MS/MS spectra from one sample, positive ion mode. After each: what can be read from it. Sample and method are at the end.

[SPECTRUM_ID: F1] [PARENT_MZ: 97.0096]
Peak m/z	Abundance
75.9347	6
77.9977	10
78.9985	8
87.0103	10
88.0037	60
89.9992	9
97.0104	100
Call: The ion is C2H3F2O2+. A better scan would help confirm this. RT 14.7 min.

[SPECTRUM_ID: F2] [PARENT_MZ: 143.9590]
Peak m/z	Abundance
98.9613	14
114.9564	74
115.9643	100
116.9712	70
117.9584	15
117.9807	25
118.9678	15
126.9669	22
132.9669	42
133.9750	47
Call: Reads as inorganic or metal-containing ion. (p = 0.80). RT 14.7 min.

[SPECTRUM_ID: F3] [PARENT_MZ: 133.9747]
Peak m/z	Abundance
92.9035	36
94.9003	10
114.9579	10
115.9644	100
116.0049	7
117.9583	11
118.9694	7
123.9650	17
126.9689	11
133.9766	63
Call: Reads as inorganic or metal-containing ion. (p = 0.65). RT 14.8 min.

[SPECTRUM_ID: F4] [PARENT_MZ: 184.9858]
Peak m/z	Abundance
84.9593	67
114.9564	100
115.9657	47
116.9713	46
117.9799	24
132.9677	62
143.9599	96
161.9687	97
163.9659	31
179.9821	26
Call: Reads as inorganic or metal-containing ion. (p = 0.80). RT 14.8 min.

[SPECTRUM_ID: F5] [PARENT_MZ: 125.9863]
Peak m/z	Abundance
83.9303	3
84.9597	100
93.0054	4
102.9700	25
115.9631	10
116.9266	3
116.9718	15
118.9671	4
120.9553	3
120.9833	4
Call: Reads as inorganic or metal-containing ion. (p = 0.80). RT 14.8 min.

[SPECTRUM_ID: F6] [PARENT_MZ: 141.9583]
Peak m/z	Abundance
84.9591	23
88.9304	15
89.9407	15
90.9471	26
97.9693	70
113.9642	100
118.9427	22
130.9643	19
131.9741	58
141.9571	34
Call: Reads as inorganic or metal-containing ion. (p = 0.80). RT 14.8 min.

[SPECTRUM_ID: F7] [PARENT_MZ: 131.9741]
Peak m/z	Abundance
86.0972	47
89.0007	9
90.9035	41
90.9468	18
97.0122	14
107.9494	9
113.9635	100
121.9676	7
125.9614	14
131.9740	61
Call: Reads as inorganic or metal-containing ion. (p = 0.80). RT 14.8 min.

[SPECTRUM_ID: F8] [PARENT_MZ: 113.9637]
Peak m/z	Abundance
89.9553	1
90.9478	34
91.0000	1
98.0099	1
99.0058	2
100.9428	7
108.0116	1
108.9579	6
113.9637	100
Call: Reads as inorganic or metal-containing ion. (p = 0.80). RT 14.9 min.

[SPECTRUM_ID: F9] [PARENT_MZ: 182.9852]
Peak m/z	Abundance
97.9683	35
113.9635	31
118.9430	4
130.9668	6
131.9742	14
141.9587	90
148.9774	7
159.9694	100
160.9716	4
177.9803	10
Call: Reads as inorganic or metal-containing ion. (p = 0.80). RT 14.9 min.

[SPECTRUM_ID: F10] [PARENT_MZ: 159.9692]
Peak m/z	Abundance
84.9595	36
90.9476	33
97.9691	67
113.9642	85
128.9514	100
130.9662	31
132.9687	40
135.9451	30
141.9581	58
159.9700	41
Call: Reads as inorganic or metal-containing ion. (p = 0.65). RT 15.0 min.

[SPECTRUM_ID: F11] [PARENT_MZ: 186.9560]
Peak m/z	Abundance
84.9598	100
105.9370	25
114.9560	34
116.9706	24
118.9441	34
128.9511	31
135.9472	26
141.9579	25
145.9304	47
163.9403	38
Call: Reads as inorganic or metal-containing ion. (p = 0.80). RT 15.0 min.

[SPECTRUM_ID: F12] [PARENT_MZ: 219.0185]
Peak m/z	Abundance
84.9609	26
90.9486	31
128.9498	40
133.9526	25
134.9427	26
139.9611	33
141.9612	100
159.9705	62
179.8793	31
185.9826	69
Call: Reads as inorganic or metal-containing ion. (p = 0.65). RT 15.0 min.

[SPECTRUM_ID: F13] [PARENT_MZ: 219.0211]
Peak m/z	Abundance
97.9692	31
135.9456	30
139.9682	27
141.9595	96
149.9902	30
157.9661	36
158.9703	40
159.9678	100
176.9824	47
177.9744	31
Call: Reads as inorganic or metal-containing ion. (p = 0.65). RT 15.0 min.

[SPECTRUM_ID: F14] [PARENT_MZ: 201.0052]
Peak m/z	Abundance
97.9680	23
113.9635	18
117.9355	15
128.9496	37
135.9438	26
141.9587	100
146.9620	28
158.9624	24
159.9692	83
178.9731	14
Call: Reads as inorganic or metal-containing ion. (p = 0.80). RT 15.0 min.

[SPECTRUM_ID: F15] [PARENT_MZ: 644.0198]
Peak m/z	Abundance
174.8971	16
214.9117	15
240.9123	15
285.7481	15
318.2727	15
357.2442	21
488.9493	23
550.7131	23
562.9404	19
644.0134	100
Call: Reads as inorganic or metal-containing ion. (p = 0.65). RT 15.0 min.

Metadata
Sample origin: Homo sapiens
Acquired on: maXis 4G
Study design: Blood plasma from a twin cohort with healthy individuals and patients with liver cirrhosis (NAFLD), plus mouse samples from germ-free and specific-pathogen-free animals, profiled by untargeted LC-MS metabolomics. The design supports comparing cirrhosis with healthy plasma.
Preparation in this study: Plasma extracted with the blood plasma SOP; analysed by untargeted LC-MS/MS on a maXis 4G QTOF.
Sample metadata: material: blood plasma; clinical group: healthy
Data set: Nobel twin study blood plasma
